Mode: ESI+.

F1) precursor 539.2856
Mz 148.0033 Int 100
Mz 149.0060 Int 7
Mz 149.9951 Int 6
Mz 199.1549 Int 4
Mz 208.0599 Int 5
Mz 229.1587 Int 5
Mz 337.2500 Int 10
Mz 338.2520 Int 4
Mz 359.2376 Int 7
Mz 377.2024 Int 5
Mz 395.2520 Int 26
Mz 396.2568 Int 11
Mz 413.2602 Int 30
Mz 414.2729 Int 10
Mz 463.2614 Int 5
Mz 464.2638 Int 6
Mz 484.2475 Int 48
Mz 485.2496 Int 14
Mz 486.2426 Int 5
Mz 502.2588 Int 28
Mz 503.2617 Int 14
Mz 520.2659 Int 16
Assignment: Likely Taurocholic acid, CC(CCC(=O)NCCS(=O)(=O)O)C1CCC2C3C(O)CC4CC(O)CCC4(C)C3CC(O)C12C or a close isomer (C26H45NO7S, [M+Na]+). What was isolated is the M+1 isotope of that ion. Confidence 0.75. RT = 274 s

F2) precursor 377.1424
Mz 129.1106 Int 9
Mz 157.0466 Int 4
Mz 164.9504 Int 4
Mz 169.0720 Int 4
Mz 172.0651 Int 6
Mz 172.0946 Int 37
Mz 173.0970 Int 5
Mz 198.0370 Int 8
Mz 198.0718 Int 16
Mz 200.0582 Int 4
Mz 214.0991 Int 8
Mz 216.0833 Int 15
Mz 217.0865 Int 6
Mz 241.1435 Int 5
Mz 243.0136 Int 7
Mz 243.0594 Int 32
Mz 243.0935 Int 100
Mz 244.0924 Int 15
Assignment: The ion is C17H21N4O6+. A better scan would help confirm this. Confidence 0.94. RT = 190 s.
Peak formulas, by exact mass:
  169.0720: C6H9N4O2+
  198.0718: C4H12N3O6+
  216.0833: C7H12N4O4+•
  243.0594: C9H11N2O6+
  244.0924: C9H14N3O5+

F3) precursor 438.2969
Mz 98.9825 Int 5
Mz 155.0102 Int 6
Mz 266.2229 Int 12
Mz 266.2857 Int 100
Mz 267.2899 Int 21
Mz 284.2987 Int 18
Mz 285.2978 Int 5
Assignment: A weak lead: LPE O-16:1, C21H44NO6P, [M+H]+. A better scan would help confirm this. Confidence 0.55. RT = 403 s.
Peak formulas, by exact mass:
  155.0102: C3H8O5P+
  266.2857: C18H36N+

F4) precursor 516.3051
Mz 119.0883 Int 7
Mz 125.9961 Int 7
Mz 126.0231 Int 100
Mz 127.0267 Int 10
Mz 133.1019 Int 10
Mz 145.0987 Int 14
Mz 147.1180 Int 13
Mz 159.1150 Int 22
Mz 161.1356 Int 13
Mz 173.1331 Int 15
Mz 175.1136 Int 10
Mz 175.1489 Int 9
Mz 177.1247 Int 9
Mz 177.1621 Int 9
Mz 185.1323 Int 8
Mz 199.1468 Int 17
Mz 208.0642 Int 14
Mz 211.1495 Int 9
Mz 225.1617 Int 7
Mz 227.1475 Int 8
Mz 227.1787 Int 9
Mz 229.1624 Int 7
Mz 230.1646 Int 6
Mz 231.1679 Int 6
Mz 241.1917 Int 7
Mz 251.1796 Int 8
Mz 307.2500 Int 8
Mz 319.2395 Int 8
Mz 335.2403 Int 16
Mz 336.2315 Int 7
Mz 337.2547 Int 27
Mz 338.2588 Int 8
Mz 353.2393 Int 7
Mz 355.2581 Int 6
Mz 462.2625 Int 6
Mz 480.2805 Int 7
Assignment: By mass alone: 173.1331 C13H17+, 133.1019 C10H13+. RT = 259 s

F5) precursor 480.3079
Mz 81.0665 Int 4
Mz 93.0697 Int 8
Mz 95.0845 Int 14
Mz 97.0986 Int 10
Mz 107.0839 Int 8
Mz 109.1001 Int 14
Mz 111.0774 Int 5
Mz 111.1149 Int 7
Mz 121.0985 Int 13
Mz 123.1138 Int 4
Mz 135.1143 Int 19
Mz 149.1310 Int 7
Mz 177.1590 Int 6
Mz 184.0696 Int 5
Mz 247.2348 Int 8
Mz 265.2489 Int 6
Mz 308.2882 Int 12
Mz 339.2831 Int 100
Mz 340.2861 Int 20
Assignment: The ion is C23H47NO7P+. A better scan would help confirm this. Confidence 0.98. RT = 398 s.
Peak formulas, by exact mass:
  93.0697: C7H9+
  95.0845: C7H11+
  109.1001: C8H13+
  149.1310: C11H17+

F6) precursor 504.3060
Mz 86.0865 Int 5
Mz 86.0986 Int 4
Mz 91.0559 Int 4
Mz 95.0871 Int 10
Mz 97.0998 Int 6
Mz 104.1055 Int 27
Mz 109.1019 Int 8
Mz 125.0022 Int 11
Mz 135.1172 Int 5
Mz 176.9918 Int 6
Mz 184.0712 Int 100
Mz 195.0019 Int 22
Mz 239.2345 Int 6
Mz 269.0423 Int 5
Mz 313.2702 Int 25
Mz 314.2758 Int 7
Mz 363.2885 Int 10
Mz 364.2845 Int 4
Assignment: Best ion formula, uncertain: C25H47NO7P+. A better scan would help confirm this. Confidence 0.78. RT = 393 s.
Peak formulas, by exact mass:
  97.0998: C7H13+
  109.1019: C8H13+
  135.1172: C10H15+
  363.2885: C23H39O3+
  364.2845: C22H38NO3+

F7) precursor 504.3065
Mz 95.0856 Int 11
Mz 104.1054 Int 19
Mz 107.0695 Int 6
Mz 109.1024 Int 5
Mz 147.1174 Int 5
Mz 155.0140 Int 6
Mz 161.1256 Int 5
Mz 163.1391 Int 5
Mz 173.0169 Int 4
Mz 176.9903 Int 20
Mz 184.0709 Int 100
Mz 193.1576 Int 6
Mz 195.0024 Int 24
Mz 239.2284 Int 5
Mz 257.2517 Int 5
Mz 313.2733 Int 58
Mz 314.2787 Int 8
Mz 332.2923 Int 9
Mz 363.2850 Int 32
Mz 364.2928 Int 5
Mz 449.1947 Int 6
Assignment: Best ion formula, uncertain: C25H47NO7P+. A better scan would help confirm this. RT = 391 s

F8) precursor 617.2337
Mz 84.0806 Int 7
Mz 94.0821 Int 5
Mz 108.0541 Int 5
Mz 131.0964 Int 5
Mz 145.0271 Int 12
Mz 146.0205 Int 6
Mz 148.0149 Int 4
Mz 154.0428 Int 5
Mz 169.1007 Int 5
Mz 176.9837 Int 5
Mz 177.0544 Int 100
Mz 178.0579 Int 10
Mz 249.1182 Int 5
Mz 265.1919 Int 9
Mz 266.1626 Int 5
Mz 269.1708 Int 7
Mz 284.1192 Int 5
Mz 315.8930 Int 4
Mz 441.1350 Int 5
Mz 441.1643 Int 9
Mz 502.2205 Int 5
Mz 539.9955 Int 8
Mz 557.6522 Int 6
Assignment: Best ion formula, uncertain: C30H37N2O12+. A better scan would help confirm this. Confidence 0.89. RT = 230 s.
Peak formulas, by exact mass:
  84.0806: C5H10N+
  145.0271: C9H5O2+
  169.1007: C13H13+
  177.0544: C10H9O3+
  265.1919: C15H25N2O2+
  269.1708: C10H25N2O6+
  441.1643: C23H25N2O7+

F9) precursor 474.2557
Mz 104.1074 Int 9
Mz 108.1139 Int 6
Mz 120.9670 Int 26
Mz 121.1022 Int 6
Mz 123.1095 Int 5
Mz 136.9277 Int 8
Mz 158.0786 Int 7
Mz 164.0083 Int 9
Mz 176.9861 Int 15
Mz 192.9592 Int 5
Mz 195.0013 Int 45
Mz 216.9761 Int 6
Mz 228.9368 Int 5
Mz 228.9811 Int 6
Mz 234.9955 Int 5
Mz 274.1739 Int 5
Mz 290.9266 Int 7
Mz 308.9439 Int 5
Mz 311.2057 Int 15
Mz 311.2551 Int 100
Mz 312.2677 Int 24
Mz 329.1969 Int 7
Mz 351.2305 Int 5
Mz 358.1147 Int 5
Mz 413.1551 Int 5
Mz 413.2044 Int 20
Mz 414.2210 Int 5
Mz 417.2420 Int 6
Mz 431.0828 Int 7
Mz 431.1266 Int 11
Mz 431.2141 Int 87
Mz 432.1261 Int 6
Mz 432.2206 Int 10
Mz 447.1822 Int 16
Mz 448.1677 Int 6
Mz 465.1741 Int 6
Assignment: Likely the lipid LPE 16:1 (C21H42NO7P, [M+Na]+). Confidence 0.76. RT = 371 s.
Peak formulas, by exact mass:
  104.1074: C5H14NO+
  120.9670: C2H2O4P+
  158.0786: C5H13NNaO3+
  164.0083: C2H8NNaO4P+
  195.0013: C3H9NaO6P+
  351.2305: C17H36O5P+
  413.2044: C19H35NaO6P+
  417.2420: C21H38O6P+
  431.2141: C19H37NaO7P+

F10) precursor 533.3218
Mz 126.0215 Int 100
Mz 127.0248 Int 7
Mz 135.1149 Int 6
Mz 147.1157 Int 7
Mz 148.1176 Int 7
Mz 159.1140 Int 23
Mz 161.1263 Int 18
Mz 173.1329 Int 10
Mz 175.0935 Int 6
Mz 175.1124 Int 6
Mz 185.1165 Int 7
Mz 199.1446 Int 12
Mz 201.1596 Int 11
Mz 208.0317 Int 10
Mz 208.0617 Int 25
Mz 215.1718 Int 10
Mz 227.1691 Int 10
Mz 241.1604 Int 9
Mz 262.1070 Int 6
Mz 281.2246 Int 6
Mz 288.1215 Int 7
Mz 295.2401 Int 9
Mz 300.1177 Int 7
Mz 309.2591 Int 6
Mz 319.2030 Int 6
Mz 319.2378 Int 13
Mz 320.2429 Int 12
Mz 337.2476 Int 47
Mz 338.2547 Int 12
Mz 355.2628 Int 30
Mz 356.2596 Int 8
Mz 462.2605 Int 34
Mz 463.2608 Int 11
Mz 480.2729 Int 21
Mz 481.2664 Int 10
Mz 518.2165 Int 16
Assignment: C26H49N2O7S+; most likely C26H45NO7S as [M+NH4]+. No structure assigned. Confidence 0.92. RT = 254 s.
Peak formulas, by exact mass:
  126.0215: C2H8NO3S+
  147.1157: C11H15+
  173.1329: C13H17+
  175.1124: C12H15O+
  185.1165: C10H17O3+
  199.1446: C10H19N2O2+
  201.1596: C10H21N2O2+
  208.0617: C7H14NO4S+
  241.1604: C14H25OS+
  262.1070: C14H16NO4+
  281.2246: C21H29+
  288.1215: C16H18NO4+
  319.2030: C15H31N2O3S+
  319.2378: C19H31N2O2+
  320.2429: C16H34NO5+
  337.2476: C19H33N2O3+
  338.2547: C16H36NO6+
  355.2628: C24H35O2+
  463.2608: C25H39N2O4S+
Structure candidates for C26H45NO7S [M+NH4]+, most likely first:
  taurohyocholic acid, CC(CCC(=O)NCCS(=O)(=O)O)C1CCC2C3C(O)C(O)C4CC(O)CCC4(C)C3CCC12C 0.27
  CC(CCC(=O)NCCS(=O)(=O)O)C1CCC2C3(O)CCC4CC(O)CCC4(C)C3CC(O)C12C 0.05
  CC(CCC(=O)NCCS(=O)(=O)O)C1CCC2(O)C3C(O)CC4CC(O)CCC4(C)C3CCC12C 0.04
  none of these 0.64

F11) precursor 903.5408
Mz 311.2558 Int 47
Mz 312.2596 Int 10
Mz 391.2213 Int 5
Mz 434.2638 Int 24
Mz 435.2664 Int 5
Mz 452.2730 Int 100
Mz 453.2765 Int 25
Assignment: Best ion formula, uncertain: C42H85N2O14P2+. Confidence 0.82. RT = 370 s.
Peak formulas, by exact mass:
  311.2558: C19H35O3+
  434.2638: C21H41NO6P+

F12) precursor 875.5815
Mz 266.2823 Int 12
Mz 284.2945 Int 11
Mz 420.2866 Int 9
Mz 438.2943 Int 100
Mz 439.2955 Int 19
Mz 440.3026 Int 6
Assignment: Best ion formula, uncertain: C42H89N2O12P2+. Confidence 0.58. RT = 406 s.
Peak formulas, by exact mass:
  266.2823: C18H36N+
  284.2945: C18H38NO+

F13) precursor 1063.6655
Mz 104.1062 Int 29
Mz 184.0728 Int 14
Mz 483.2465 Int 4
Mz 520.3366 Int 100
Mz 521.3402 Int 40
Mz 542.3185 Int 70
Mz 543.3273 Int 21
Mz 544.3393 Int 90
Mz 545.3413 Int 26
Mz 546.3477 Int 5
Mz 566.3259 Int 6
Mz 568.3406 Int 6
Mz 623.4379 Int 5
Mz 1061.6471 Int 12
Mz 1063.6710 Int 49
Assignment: Best ion formula, uncertain: C52H100N2NaO14P2+. What was isolated is the M+2 isotope of that ion. RT = 388 s

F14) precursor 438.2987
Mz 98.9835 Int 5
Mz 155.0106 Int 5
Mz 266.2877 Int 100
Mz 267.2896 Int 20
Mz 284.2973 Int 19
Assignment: The ion is C21H45NO6P+. A better scan would help confirm this. RT = 405 s

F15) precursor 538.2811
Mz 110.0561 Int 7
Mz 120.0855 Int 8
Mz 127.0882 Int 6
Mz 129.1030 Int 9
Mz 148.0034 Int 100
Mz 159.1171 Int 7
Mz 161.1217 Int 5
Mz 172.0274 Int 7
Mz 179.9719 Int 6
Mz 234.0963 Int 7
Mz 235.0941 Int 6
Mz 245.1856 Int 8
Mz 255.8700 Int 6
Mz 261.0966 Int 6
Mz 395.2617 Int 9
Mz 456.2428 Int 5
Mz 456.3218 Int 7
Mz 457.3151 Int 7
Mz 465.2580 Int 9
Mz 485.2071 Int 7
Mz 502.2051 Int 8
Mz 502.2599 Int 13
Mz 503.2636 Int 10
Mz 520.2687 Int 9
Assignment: [M+Na]+ of C26H45NO7S; a weak lead is Taurocholic acid, CC(CCC(=O)NCCS(=O)(=O)O)C1CCC2C3C(O)CC4CC(O)CCC4(C)C3CC(O)C12C or something close to it. Confidence 0.68. RT = 251 s.
Peak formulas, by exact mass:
  159.1171: C12H15+
  172.0274: C3H10NO5S+
  179.9719: C5H3NNaO3S+
  234.0963: C9H16NO6+
  245.1856: C15H26NaO+
  261.0966: C11H17O7+
  395.2617: C23H39O3S+
  456.2428: C23H38NO6S+
  457.3151: C25H45O7+
  520.2687: C26H43NNaO6S+
Structure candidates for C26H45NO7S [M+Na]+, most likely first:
  taurohyocholic acid, CC(CCC(=O)NCCS(=O)(=O)O)C1CCC2C3C(O)C(O)C4CC(O)CCC4(C)C3CCC12C 0.12
  CC(CCC(=O)NCCS(=O)(=O)O)C1CCC2C3(O)CCC4CC(O)CCC4(C)C3CC(O)C12C 0.07
  Taurocholic acid, CC(CCC(=O)NCCS(=O)(=O)O)C1CCC2C3C(O)CC4CC(O)CCC4(C)C3CC(O)C12C 0.07
  CC(CCC(=O)NCCS(=O)(=O)O)C1CCC2C3C(O)CC4CC(O)CCC4(C)C3(O)CCC12C 0.04
  none of these 0.70

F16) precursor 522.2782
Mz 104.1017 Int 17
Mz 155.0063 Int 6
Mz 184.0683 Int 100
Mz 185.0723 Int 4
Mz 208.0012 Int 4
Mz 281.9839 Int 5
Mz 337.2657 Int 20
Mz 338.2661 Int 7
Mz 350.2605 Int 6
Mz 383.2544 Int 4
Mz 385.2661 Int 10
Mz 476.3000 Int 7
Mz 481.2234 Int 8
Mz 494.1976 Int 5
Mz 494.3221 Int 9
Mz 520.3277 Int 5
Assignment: The ion is C24H45NO9P+. A better scan would help confirm this. Some main peaks are unassigned, so the spectrum may be mixed. RT = 379 s

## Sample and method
Species: Mus musculus
Acquired on: maXis
Sample: extract: methanol-water (7:3); health: healthy; treatment: gavage of phenylalanocholic, leucocholic and tyrosocholic acid mix; method: C18 reverse phase, ESI positive, maXis Impact HD; material: colon; background: antibiotic treated (ampicillin, vancomycin, neomycin, metronidazole)
Project: Antibiotic Mice All Tissue
Tags: Antibiotics, Bile Acids, Mice tissue
